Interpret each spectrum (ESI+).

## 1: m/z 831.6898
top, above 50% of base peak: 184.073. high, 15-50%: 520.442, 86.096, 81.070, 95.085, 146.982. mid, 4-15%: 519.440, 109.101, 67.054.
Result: Small ions: 109.101 C8H13+, 95.085 C7H11+, 86.096 C5H12N+, 81.070 C6H9+, 67.054 C5H7+. Formula: undetermined. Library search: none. Energy setting: 27.5.

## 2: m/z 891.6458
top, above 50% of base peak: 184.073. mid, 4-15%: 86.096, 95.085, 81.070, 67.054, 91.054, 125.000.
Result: Small ions: 95.085 C7H11+, 91.054 C7H7+, 86.096 C5H12N+, 81.070 C6H9+, 67.054 C5H7+. Formula: undetermined. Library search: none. Energy setting: 27.5.

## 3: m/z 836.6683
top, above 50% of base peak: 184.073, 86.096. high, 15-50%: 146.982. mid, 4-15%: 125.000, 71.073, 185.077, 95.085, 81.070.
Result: The ion is C47H93N2NaO6P+. Likely class: Sphingolipids. What was isolated is the M+1 isotope of that ion. Energy setting: 27.5.

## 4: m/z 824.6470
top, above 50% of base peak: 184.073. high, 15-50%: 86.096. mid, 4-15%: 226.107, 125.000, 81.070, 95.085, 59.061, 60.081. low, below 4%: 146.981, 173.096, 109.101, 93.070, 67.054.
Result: Small ions: 95.085 C7H11+, 86.096 C5H12N+, 81.070 C6H9+. Formula: undetermined. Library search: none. Energy setting: 27.5.

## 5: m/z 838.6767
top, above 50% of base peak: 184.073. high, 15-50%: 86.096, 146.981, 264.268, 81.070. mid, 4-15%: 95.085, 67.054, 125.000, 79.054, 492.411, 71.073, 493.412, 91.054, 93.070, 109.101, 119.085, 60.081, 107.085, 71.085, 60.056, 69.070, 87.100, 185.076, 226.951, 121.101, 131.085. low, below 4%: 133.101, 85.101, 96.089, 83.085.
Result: Small ions: 119.085 C9H11+, 109.101 C8H13+, 95.085 C7H11+, 93.070 C7H9+, 91.054 C7H7+, 86.096 C5H12N+, 81.070 C6H9+, 79.054 C6H7+, 67.054 C5H7+. Formula: undetermined. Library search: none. Energy setting: 27.5.

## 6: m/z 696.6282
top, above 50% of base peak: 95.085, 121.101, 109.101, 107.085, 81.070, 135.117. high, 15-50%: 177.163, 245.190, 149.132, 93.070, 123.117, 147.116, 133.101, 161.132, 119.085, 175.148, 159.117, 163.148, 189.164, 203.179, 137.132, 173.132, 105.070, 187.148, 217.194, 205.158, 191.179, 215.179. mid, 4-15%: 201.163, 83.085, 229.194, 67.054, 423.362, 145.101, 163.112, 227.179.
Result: Tentative formulas, best first: C46H82NO3+ (100% of fragment height). Top candidate: [M+NH4]+ of C46H78O3. Assuming C46H82NO3+: assigned ions: 423.362 C30H47O+, 245.190 C17H25O+, 229.194 C17H25+, 227.179 C17H23+, 217.194 C16H25+, 215.179 C16H23+, 205.158 C14H21O+, 203.179 C15H23+, 201.163 C15H21+, 191.179 C14H23+, 189.164 C14H21+, 187.148 C14H19+, 177.163 C13H21+, 175.148 C13H19+, 173.132 C13H17+, 163.148 C12H19+, 163.112 C11H15O+, 161.132 C12H17+, 159.117 C12H15+, 149.132 C11H17+, 147.116 C11H15+, 145.101 C11H13+, 137.132 C10H17+, 135.117 C10H15+, 133.101 C10H13+, 123.117 C9H15+, 121.101 C9H13+, 119.085 C9H11+, 109.101 C8H13+, 107.085 C8H11+, 105.070 C8H9+, 95.085 C7H11+, 93.070 C7H9+, 83.085 C6H11+, 81.070 C6H9+, 67.054 C5H7+. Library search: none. Energy setting: 27.5.

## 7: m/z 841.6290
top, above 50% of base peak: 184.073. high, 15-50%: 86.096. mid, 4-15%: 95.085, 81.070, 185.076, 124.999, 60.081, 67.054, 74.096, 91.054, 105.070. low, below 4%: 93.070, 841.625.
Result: Small ions: 95.085 C7H11+, 86.096 C5H12N+, 81.070 C6H9+, 60.081 C3H10N+. Formula: undetermined. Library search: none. Energy setting: 27.5.

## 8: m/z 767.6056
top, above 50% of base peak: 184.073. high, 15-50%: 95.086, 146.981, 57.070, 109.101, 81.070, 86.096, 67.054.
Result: Small ions: 109.101 C8H13+, 95.086 C7H11+, 86.096 C5H12N+, 81.070 C6H9+, 67.054 C5H7+, 57.070 C4H9+. Formula: undetermined. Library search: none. Energy setting: 27.5.

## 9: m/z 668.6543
top, above 50% of base peak: 60.045 [C2H6NO+], 282.279 [C18H36NO+], 264.268 [C18H34N+]. high, 15-50%: 300.289 [C18H38NO2+], 650.644 [C42H84NO3+], 368.388 [C24H50NO+], 318.299 [C18H40NO3+], 57.070 [C4H9+]. mid, 4-15%: 95.085 [C7H11+], 81.070 [C6H9+], 265.250, 71.085 [C5H11+], 67.054 [C5H7+], 102.128 [C6H16N+], 109.101 [C8H13+], 270.279 [C17H36NO+].
Result: Probably Cer 42:0;O3, C42H85NO4, as [M+H]+. Energy setting: 27.5.

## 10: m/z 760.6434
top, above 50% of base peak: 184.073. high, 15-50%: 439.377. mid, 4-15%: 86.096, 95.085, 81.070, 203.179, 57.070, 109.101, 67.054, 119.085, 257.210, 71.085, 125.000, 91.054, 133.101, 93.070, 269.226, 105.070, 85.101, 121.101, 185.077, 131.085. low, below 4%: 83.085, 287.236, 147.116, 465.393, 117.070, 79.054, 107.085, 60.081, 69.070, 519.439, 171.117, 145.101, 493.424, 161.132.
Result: Small ions: 133.101 C10H13+, 119.085 C9H11+, 109.101 C8H13+, 95.085 C7H11+, 93.070 C7H9+, 91.054 C7H7+, 86.096 C5H12N+, 81.070 C6H9+, 71.085 C5H11+, 67.054 C5H7+, 57.070 C4H9+. Formula: undetermined. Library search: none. Energy setting: 27.5.

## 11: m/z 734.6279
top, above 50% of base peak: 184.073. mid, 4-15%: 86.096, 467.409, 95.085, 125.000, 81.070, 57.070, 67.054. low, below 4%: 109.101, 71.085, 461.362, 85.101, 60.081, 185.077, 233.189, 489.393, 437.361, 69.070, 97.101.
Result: Small ions: 95.085 C7H11+, 86.096 C5H12N+, 81.070 C6H9+. Formula: undetermined. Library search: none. Energy setting: 27.5.

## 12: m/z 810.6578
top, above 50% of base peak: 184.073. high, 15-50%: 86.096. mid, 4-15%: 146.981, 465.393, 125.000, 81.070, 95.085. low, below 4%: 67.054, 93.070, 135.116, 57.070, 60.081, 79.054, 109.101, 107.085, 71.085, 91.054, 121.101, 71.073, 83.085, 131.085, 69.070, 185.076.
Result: Small ions: 86.096 C5H12N+, 81.070 C6H9+. Formula: undetermined. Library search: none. Energy setting: 27.5.

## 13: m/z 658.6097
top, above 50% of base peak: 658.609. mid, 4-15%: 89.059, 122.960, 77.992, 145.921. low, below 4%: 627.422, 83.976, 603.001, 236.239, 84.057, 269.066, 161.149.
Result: The ion is C41H81NNaO3+. Another ion of the same compound would help confirm this. Energy setting: 27.5.

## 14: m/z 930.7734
top, above 50% of base peak: 293.211 [C18H29O3+]. high, 15-50%: 81.070 [C6H9+], 95.085 [C7H11+], 67.054 [C5H7+], 93.070 [C7H9+], 121.101 [C9H13+], 631.490 [C39H67O6+], 603.532 [C39H71O4+], 109.101 [C8H13+], 91.054 [C7H7+], 135.117 [C10H15+], 69.070 [C5H9+], 107.085 [C8H11+], 83.085 [C6H11+], 79.054 [C6H7+], 71.085 [C5H11+], 131.085 [C10H11+], 105.070 [C8H9+].
Result: Ion formula probably C57H104NO8+. Energy setting: 27.5.

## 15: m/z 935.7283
top, above 50% of base peak: 81.070 [C6H9+], 95.085 [C7H11+], 91.054 [C7H7+], 67.054 [C5H7+], 576.502. high, 15-50%: 119.085 [C9H11+], 93.070 [C7H9+], 109.101 [C8H13+], 107.085 [C8H11+], 575.499 [C35H68NaO4+], 69.070 [C5H9+], 131.085 [C10H11+], 79.054 [C6H7+], 71.085 [C5H11+], 105.070 [C8H9+].
Result: Ion C57H100NaO8+, likely [M+Na]+ of C57H100O8; structure open. Energy setting: 27.5.

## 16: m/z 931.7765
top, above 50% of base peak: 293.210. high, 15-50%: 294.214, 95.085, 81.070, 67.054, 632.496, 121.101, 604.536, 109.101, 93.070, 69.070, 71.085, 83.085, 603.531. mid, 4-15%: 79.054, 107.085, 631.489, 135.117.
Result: Ion formula probably C57H104NO8+. Energy setting: 27.5.
